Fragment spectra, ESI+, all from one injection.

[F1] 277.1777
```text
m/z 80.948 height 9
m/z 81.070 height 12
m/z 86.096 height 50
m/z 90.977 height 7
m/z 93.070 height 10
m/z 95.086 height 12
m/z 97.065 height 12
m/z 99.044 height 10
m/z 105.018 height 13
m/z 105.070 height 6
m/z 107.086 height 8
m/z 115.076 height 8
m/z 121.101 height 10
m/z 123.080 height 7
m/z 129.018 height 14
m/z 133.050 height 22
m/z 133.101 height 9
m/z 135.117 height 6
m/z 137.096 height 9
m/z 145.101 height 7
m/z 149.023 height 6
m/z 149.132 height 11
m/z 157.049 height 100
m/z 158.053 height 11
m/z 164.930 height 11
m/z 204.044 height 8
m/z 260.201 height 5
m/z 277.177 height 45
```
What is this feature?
Fragments with one fitting formula: 149.132 C11H17+, 137.096 C9H13O+, 135.117 C10H15+, 133.050 C5H9O4+, 123.080 C8H11O+, 121.101 C9H13+, 115.076 C6H11O2+, 107.086 C8H11+, 105.018 C3H5O4+, 99.044 C5H7O2+, 97.065 C6H9O+, 95.086 C7H11+, 93.070 C7H9+, 86.096 C5H12N+, 81.070 C6H9+. Possible markers: 86.096 (leucine or isoleucine immonium). Retention time: 222 s.

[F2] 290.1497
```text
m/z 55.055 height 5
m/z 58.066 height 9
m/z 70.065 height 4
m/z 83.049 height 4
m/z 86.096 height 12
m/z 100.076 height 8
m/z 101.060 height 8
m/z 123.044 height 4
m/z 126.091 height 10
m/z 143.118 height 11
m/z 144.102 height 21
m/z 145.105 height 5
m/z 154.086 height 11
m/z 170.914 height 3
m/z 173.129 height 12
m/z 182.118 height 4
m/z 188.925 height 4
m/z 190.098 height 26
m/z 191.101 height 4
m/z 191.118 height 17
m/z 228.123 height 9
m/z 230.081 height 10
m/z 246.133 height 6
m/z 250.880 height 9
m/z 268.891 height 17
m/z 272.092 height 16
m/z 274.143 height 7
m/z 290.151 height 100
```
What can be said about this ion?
Best ion formula, uncertain: C15H20N3O3+. Retention time: 33 s.
Assigned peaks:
290.151 C15H20N3O3+ precursor
230.081 C13H12NO3+ (loss of C2H8N2)
191.118 C11H15N2O+ (loss of C4H5NO2)
190.098 C10H12N3O+ (loss of C5H8O2)
182.118 C10H16NO2+ (loss of C5H4N2O)
154.086 C8H12NO2+ (loss of C7H8N2O)
144.102 C7H14NO2+ (loss of C8H6N2O)
143.118 C7H15N2O+ (loss of C8H5NO2)
126.091 C7H12NO+ (loss of C8H8N2O2)
123.044 C7H7O2+ (loss of C8H13N3O)
101.060 C5H9O2+ (loss of C10H11N3O)
100.076 C5H10NO+ (loss of C10H10N2O2)
86.096 C5H12N+
83.049 C5H7O+
70.065 C4H8N+
58.066 C3H8N+
55.055 C4H7+

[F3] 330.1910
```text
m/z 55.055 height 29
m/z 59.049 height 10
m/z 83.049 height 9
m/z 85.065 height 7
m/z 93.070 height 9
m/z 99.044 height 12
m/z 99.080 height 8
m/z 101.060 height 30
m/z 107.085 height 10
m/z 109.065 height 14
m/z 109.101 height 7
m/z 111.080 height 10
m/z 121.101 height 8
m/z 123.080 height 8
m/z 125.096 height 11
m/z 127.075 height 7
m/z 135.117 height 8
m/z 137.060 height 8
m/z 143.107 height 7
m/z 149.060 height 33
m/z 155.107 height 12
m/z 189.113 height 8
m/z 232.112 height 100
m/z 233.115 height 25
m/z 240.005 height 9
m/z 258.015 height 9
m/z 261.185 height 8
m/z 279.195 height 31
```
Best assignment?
Best ion formula, uncertain: C16H28NO6+. Retention time: 205 s.

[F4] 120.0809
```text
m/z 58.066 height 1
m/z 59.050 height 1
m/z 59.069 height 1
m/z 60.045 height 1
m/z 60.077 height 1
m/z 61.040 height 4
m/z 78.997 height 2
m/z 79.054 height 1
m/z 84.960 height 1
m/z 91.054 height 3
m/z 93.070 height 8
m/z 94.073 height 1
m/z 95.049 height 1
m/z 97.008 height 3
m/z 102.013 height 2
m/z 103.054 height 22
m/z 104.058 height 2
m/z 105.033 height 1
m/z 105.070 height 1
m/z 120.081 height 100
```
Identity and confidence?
Ion formula C8H10N+; adduct and structure open. This scan alone may not settle the call. Retention time: 31 s.
Assigned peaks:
120.081 C8H10N+ precursor
103.054 C8H7+ (loss of NH3)
93.070 C7H9+ (loss of HCN)
91.054 C7H7+ (loss of CH3N)
